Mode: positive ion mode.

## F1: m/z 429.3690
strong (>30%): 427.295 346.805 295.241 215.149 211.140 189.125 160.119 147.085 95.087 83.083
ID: Best ion formula, uncertain: C29H49O2+. A better scan would help confirm this. Much of the strong signal is not assigned to this ion. Observed at 8.6 min.

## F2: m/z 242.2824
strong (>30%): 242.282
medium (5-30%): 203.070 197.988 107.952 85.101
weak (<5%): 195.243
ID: Best ion formula, uncertain: C16H36N+. Observed at 8.7 min.

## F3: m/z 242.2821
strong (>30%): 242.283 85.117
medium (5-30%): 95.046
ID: Best ion formula, uncertain: C16H36N+. A better scan would help confirm this. Observed at 8.8 min.

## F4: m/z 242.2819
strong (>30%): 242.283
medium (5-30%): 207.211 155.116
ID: Best ion formula, uncertain: C16H36N+. A better scan would help confirm this. Observed at 8.8 min.

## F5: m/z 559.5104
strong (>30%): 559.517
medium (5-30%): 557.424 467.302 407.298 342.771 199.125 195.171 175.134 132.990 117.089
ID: Best ion formula, uncertain: C34H68N2NaO2+. Another ion of the same compound would help confirm this. Observed at 8.8 min.

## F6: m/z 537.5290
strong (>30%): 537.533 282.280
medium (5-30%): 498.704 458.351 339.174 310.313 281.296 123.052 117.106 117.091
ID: Ion formula C34H69N2O2+; adduct and structure open. A better scan would help confirm this. Observed at 8.8 min.

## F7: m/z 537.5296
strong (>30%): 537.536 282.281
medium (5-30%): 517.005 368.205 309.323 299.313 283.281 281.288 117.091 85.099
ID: Best ion formula, uncertain: C34H69N2O2+. A better scan would help confirm this. Observed at 8.9 min.

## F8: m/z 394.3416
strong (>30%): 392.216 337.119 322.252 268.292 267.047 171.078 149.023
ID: Best ion formula, uncertain: C28H44N+. A better scan would help confirm this. Observed at 9.0 min.

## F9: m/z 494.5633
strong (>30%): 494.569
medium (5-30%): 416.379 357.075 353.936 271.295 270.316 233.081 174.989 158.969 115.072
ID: Tentatively Dihexadecyldimethylammonium, CCCCCCCCCCCCCCCC[N+](C)(C)CCCCCCCCCCCCCCCC or a related isomer (C34H72N, [M]+). Observed at 9.0 min.

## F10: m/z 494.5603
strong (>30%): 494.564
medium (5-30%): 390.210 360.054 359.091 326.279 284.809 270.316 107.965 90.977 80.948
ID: Best ion formula, uncertain: C34H72N+. A better scan would help confirm this. Observed at 9.1 min.

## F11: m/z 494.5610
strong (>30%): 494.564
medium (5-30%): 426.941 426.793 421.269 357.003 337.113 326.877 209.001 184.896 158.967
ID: Best ion formula, uncertain: C34H72N+. A better scan would help confirm this. Observed at 9.6 min.

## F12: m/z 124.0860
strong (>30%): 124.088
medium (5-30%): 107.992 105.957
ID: Ion formula C6H10N3+; adduct and structure open. A better scan would help confirm this. Observed at 9.7 min.

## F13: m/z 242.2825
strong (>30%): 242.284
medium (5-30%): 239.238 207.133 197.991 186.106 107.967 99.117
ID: Best ion formula, uncertain: C16H36N+. Observed at 9.8 min.

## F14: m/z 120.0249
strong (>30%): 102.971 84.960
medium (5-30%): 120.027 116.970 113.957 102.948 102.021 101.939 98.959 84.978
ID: Likely inorganic or metal-containing ion. Observed at 10.0 min.

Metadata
MS platform: maXis
Method: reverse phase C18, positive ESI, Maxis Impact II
Run type: blank
Study: Lululemon clothes study
MassIVE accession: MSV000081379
